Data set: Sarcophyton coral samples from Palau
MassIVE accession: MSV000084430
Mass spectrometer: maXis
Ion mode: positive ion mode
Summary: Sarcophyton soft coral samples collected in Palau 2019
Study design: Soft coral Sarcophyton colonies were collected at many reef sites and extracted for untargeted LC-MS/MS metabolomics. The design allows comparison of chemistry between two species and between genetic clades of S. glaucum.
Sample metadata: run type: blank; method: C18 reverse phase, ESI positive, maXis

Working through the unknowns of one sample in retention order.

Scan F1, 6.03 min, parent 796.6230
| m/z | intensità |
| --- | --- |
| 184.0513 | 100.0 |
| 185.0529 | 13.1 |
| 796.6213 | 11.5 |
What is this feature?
A weak lead: PC 38:2, C46H88NO8P, [M+H-H2O]+. (p = 0.56)

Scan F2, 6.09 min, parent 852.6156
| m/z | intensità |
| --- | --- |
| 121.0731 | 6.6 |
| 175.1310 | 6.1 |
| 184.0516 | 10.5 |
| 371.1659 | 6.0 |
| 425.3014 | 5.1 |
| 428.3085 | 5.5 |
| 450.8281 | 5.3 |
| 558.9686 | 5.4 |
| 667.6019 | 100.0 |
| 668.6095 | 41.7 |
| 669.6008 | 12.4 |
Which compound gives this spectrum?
Tentative composition C48H87NO9P+. (p = 0.52).
Assigned peaks: m/z 425.3014 C21H46O6P+; m/z 667.6019 C45H79O3+; m/z 668.6095 C41H83NO3P+; m/z 669.6008 C41H81O6+

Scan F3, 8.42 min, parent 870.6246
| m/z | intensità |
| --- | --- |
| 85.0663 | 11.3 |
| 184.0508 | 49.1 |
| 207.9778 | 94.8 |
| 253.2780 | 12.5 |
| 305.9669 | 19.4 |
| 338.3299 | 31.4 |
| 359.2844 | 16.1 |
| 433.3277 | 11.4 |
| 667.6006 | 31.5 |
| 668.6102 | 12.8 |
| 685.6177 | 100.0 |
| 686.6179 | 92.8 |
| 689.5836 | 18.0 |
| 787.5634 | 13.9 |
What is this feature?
Formula: undetermined. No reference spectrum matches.

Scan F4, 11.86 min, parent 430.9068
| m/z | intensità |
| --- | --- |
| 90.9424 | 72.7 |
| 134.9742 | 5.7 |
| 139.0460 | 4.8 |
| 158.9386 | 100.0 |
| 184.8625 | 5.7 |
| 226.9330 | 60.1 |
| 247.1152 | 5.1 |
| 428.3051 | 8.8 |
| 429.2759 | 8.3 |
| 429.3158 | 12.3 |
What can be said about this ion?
Likely inorganic or metal-containing ion. (p = 0.80)

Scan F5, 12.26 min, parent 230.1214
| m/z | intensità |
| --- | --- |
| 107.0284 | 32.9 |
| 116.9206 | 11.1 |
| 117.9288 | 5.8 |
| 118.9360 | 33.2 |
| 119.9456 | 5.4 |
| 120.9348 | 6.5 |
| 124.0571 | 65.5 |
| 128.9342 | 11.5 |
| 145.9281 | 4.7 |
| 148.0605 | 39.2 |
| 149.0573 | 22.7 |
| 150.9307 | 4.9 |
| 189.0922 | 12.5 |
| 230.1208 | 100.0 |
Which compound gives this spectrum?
Formula: undetermined. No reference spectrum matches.
